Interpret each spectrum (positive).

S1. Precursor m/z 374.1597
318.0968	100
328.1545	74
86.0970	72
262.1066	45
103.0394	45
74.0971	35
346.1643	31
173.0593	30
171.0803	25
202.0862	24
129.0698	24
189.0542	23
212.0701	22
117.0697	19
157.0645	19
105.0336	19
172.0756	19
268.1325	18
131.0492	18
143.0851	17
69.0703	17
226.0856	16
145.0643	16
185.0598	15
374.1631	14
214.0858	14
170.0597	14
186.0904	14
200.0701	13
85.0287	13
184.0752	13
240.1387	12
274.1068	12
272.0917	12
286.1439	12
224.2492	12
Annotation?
Ion C20H24NO6+, likely [M+H]+ of C20H23NO6; structure open. (p = 0.79). RT = 198 s.
Peak formulas, by exact mass: 69.0703 = C5H9+; 74.0971 = C4H12N+; 85.0287 = C4H5O2+; 86.0970 = C5H12N+; 103.0394 = C4H7O3+; 105.0336 = C7H5O+; 117.0697 = C9H9+; 129.0698 = C10H9+; 131.0492 = C9H7O+; 143.0851 = C11H11+; 145.0643 = C10H9O+; 157.0645 = C11H9O+; 170.0597 = C11H8NO+; 171.0803 = C12H11O+; 172.0756 = C11H10NO+; 173.0593 = C11H9O2+; 184.0752 = C12H10NO+; 185.0598 = C12H9O2+; 189.0542 = C11H9O3+; 200.0701 = C12H10NO2+; 202.0862 = C12H12NO2+; 212.0701 = C13H10NO2+; 214.0858 = C13H12NO2+; 240.1387 = C16H18NO+; 272.0917 = C15H14NO4+; 286.1439 = C17H20NO3+; 328.1545 = C19H22NO4+; 374.1631 = C20H24NO6+ precursor

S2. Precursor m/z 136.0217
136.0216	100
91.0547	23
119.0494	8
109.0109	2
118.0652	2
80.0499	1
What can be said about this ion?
Ion formula probably C7H6NS+. RT = 215 s

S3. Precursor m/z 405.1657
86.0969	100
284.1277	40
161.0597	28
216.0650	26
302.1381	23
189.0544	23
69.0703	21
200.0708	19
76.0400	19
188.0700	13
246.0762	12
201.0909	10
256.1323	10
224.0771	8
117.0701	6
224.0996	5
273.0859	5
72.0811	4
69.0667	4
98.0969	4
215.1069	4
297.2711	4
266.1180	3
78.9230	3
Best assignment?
Ion formula probably C20H25N2O7+. (p = 0.65). RT = 218 s.
Peak formulas, by exact mass: 69.0703 = C5H9+; 72.0811 = C4H10N+; 76.0400 = C2H6NO2+; 86.0969 = C5H12N+; 98.0969 = C6H12N+; 117.0701 = C9H9+; 161.0597 = C10H9O2+; 189.0544 = C11H9O3+; 200.0708 = C12H10NO2+; 201.0909 = C13H13O2+; 224.0771 = C7H14NO7+; 246.0762 = C13H12NO4+

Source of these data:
Organisms in the study include: Botrytis cinerea, Bacillus subtilis
MS platform: Q Exactive HF
Preparation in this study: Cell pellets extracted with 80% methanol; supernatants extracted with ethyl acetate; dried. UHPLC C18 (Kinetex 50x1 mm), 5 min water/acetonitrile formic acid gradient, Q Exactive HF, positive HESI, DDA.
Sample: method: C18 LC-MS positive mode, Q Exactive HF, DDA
Data set: Botrytis-Bacillus - Interaction
